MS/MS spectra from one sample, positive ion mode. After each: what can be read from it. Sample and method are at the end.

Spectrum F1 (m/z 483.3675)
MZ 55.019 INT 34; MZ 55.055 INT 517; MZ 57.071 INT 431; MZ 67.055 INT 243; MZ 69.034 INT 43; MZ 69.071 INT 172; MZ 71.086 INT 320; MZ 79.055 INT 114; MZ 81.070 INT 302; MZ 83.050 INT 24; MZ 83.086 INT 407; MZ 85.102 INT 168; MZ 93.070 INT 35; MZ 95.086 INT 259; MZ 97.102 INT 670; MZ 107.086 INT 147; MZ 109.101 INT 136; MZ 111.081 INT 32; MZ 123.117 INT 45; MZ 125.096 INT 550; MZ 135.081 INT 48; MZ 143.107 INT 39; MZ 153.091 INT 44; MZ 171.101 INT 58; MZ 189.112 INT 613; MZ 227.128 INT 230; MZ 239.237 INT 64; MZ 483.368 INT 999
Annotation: Candidate ion formulas, none certain: C28H51O6+ 0.54. If right, neutral C28H50O6, [M+H]+. Small ions: 125.096 C8H13O+, 97.102 C7H13+, 95.086 C7H11+, 83.086 C6H11+, 81.070 C6H9+. Collision energy 27.5.

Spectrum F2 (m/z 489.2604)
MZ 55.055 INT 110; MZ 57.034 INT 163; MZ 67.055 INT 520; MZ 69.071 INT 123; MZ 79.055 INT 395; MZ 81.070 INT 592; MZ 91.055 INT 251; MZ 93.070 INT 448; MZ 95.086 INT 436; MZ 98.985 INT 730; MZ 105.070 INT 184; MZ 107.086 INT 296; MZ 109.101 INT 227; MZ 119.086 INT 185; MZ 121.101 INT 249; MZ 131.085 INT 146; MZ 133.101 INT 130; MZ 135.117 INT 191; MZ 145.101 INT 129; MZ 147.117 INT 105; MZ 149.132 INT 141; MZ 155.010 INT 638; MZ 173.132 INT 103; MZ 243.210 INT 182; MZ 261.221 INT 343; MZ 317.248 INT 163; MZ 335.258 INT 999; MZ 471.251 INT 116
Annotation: Best ion formula, uncertain: C24H42O8P+. Confidence 0.52. Collision energy 27.5.

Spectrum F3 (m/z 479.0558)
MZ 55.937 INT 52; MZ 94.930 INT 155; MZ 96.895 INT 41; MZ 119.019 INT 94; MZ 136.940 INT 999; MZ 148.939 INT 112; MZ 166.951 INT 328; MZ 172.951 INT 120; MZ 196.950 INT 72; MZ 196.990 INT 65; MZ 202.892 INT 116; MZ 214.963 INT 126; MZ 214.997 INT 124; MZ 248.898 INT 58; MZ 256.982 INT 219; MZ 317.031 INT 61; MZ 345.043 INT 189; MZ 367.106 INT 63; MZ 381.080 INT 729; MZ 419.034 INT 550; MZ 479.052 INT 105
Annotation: Likely inorganic or metal-containing ion. Confidence 0.80. Collision energy 27.5.

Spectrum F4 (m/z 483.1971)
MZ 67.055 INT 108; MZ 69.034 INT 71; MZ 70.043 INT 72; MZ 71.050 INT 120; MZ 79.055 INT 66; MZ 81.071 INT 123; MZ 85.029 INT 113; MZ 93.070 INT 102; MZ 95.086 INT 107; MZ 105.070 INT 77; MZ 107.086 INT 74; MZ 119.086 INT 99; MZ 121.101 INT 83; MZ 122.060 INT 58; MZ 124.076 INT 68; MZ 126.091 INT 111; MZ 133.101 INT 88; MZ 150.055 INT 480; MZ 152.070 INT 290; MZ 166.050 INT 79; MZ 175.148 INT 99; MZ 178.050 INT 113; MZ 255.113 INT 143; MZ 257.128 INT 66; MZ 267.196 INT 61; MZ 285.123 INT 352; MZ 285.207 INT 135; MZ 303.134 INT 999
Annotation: Candidate ion formulas, none certain: C22H31N2O10+ 0.23. Losses from the precursor: C6H12O6 to 303.134. Small ions: 152.070 C8H10NO2+, 126.091 C7H12NO+, 95.086 C7H11+, 93.070 C7H9+, 85.029 C4H5O2+. Collision energy 27.5.

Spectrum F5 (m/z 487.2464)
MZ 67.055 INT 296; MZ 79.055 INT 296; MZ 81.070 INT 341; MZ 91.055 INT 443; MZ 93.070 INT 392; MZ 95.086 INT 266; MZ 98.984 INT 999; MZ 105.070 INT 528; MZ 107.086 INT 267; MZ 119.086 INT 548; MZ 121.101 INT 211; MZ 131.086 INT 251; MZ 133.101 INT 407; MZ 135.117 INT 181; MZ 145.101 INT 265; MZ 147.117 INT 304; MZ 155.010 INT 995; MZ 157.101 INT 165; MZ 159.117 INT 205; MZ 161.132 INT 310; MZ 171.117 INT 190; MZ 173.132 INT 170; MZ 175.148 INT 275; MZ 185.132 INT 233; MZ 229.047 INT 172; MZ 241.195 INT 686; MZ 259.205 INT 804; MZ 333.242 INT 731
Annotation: A weak lead: LPG 18:4, C24H41O9P, [M+H-H2O]+. Confidence 0.68. Collision energy 27.5.

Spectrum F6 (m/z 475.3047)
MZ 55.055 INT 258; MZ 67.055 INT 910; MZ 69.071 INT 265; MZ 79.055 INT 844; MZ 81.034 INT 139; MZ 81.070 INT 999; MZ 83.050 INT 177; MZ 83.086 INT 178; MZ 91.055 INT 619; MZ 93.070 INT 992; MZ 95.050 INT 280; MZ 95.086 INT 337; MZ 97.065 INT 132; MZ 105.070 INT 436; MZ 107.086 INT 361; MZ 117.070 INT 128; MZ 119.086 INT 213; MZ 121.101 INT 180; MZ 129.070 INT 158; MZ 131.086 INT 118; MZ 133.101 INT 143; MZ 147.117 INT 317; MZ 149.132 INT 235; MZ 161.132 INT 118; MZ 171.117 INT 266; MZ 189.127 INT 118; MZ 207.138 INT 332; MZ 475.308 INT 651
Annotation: Best ion formula, uncertain: C28H43O6+. Confidence 0.59. Collision energy 27.5.

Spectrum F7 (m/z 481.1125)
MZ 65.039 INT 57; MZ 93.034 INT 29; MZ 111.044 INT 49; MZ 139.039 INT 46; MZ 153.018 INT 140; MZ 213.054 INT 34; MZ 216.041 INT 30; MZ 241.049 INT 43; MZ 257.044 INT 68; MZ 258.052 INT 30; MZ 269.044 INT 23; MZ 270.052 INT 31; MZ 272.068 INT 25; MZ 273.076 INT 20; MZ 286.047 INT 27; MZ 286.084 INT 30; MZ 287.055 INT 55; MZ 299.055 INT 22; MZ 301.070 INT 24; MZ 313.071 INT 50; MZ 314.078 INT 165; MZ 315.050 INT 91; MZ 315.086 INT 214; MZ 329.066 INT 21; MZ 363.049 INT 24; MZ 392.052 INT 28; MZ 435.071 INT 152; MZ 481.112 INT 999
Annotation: Likely formula C25H20O10 ([M+H]+, ion C25H21O10+). Confidence 0.84. Collision energy 27.5.

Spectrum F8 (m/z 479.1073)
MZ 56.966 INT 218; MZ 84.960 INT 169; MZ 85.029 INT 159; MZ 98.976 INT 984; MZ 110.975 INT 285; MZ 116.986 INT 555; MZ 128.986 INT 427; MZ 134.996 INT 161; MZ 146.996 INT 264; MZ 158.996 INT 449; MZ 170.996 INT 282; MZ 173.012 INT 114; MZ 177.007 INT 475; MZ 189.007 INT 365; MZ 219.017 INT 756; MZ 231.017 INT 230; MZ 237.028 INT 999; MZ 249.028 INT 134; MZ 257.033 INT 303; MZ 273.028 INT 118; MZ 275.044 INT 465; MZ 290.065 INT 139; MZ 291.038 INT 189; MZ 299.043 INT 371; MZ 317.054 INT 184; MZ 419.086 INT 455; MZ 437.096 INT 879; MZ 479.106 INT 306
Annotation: Losses from the precursor: C2H4O2 to 419.086, C6H10O5 to 317.054. Small ions: 85.029 C4H5O2+. Collision energy 27.5.

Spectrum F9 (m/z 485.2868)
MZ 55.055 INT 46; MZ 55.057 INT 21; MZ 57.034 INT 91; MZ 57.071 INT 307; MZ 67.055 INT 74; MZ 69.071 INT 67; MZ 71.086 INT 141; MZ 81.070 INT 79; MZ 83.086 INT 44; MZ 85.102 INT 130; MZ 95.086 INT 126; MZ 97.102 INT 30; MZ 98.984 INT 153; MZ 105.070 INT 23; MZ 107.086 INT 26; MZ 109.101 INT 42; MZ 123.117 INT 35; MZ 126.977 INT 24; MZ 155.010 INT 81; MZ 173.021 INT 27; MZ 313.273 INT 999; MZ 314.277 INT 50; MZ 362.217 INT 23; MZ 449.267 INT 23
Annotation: A weak lead: LPG 16:0, C22H45O9P, [M+H]+. Confidence 0.67. Collision energy 27.5.

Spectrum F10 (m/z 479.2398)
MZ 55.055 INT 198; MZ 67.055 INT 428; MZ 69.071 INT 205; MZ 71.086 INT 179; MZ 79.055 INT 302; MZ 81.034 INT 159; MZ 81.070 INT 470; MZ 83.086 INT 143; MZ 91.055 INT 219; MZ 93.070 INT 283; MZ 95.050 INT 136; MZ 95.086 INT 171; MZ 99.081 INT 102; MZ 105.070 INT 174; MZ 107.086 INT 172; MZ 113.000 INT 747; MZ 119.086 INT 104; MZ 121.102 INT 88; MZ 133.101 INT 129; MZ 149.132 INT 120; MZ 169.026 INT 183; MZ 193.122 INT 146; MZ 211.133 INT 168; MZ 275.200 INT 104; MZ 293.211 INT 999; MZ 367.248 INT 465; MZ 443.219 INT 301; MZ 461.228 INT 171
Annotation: Losses from the precursor: 2 H2O to 443.219. Small ions: 107.086 C8H11+, 105.070 C8H9+, 95.086 C7H11+, 93.070 C7H9+, 91.055 C7H7+. Often a marker: 91.055 (benzyl or tropylium); isomers are possible. Collision energy 27.5.

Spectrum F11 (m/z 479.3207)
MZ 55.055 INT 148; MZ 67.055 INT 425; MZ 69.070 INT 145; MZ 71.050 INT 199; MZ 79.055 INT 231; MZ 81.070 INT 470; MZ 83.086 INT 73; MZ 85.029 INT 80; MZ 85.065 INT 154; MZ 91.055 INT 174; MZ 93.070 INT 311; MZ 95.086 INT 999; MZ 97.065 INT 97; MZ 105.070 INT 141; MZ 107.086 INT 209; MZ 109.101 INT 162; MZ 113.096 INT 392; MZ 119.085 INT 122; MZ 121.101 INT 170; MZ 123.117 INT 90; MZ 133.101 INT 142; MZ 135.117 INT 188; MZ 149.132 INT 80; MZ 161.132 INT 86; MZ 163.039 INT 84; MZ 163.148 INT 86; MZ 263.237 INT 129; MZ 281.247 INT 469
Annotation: Candidate ion formulas, none certain: C24H47O9+ 0.72. If right, neutral C24H46O9, [M+H]+. Small ions: 113.096 C7H13O+, 95.086 C7H11+, 93.070 C7H9+, 81.070 C6H9+, 79.055 C6H7+. Collision energy 27.5.

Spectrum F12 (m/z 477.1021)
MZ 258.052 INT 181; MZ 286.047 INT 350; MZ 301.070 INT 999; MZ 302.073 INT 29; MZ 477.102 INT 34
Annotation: [M+H]+ of C22H20O12; a weak lead is Chrysoeriol glucuronide, COc1cc(-c2cc(=O)c3c(O)cc(OC4OC(C(=O)O)C(O)C(O)C4O)cc3o2)ccc1O or something close to it. Class: Flavonoids. Confidence 0.52. Collision energy 27.5.
Chance of each structure for C22H20O12 [M+H]+: 0.26 Chrysoeriol glucuronide, COc1cc(-c2cc(=O)c3c(O)cc(OC4OC(C(=O)O)C(O)C(O)C4O)cc3o2)ccc1O | 0.17 Diosmetin 7-glucuronide, COc1ccc(-c2cc(=O)c3c(O)cc(OC4OC(C(=O)O)C(O)C(O)C4O)cc3o2)cc1O | 0.57 not listed

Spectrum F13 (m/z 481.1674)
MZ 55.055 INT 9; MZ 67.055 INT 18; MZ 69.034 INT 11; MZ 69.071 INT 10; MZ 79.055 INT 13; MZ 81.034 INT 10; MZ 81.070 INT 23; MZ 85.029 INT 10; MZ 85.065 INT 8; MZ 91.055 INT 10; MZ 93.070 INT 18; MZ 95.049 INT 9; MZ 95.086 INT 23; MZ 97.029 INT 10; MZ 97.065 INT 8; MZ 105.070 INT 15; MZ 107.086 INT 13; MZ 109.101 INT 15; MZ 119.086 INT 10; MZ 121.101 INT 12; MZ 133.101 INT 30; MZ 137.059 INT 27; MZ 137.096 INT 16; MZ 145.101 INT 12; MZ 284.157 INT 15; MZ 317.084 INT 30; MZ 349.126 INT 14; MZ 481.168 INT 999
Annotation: Losses from the precursor: C5H8O4 to 349.126. Small ions: 137.096 C9H13O+, 133.101 C10H13+, 105.070 C8H9+, 95.086 C7H11+, 93.070 C7H9+. Collision energy 27.5.

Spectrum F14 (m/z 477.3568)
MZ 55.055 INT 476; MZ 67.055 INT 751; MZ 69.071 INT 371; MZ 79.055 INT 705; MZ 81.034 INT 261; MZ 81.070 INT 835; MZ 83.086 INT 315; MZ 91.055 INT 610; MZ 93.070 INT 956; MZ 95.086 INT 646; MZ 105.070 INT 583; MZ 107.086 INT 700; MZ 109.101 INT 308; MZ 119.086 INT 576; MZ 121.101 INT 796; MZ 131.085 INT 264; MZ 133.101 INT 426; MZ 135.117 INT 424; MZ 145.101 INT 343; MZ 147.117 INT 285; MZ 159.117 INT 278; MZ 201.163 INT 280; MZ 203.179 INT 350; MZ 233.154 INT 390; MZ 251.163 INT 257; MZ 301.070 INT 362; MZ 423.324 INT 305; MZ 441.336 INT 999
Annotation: Likely formula C29H48O5 ([M+H]+, ion C29H49O5+). Class: Steroids and steroid derivatives. Confidence 0.81. Collision energy 27.5.

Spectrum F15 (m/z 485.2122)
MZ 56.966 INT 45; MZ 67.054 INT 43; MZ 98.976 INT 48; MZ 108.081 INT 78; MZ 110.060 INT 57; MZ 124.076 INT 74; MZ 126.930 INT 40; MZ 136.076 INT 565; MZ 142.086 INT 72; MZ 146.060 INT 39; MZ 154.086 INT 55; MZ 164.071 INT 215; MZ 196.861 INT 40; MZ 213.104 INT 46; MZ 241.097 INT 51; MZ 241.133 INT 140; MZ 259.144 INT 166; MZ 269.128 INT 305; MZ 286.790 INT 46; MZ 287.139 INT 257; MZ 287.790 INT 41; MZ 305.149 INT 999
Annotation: Likely formula C22H32N2O10 ([M+H]+, ion C22H33N2O10+). Confidence 0.77. Collision energy 27.5.

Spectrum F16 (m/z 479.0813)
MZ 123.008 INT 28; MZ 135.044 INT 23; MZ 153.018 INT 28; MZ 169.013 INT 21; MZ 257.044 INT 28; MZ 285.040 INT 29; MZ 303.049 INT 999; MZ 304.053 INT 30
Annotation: [M+H]+ of C21H18O13; a weak lead is O=C(O)C1OC(Oc2cc(O)c3c(=O)cc(-c4ccc(O)c(O)c4)oc3c2O)C(O)C(O)C1O or something close to it. Class: Flavonoids. Confidence 0.53. Collision energy 27.5.

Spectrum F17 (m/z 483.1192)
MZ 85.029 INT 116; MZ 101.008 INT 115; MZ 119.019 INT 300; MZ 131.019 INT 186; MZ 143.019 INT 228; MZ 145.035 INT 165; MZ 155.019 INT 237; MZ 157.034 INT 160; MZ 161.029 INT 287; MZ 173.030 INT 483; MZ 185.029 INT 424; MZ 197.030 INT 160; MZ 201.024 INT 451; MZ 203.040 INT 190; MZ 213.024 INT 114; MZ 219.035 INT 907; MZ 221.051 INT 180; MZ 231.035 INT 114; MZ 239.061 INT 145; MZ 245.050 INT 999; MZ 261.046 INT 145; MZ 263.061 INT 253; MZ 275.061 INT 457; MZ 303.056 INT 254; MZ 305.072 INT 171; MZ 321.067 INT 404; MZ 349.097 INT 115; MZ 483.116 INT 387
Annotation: Candidate ion formulas, none certain: C22H24N2NaO7S+ 0.09. Losses from the precursor: C6H10O5 to 321.067, C6H12O6 to 303.056. Small ions: 85.029 C4H5O2+. Collision energy 27.5.

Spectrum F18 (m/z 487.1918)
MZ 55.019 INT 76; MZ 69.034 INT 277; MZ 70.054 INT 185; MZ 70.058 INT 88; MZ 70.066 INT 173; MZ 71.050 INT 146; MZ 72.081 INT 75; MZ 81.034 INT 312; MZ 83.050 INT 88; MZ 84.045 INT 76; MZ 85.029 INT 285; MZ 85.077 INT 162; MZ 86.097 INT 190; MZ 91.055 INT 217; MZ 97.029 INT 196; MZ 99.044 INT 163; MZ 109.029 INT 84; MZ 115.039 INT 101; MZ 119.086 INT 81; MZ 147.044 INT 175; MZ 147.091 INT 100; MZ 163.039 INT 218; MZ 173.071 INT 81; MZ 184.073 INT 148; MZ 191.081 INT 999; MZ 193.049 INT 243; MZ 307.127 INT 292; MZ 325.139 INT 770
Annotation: Candidate ion formulas, none certain: C21H31N2O11+ 0.48. Losses from the precursor: C6H10O5 to 325.139. Small ions: 99.044 C5H7O2+, 97.029 C5H5O2+, 91.055 C7H7+, 85.029 C4H5O2+, 81.034 C5H5O+. Often a marker: 91.055 (benzyl or tropylium); isomers are possible. Collision energy 27.5.

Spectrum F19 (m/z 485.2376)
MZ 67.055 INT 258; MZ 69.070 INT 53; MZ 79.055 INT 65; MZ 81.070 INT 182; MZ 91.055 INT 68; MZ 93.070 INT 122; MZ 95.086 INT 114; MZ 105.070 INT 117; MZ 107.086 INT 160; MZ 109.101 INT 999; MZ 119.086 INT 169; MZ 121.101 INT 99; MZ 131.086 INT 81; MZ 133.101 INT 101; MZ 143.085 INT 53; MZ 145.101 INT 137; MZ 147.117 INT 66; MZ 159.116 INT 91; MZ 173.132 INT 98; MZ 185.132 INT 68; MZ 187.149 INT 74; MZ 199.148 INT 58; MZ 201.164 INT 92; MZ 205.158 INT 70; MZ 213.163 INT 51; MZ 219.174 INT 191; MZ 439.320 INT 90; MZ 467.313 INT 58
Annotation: Best ion formula, uncertain: C24H37O10+. Confidence 0.83. Collision energy 27.5.

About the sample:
Source given for the study: Catalpa ovata
Mass spectrometer: Q Exactive
Dataset: Reference metabolome of Catalpa ovata, several tissues, redundant spectra removed
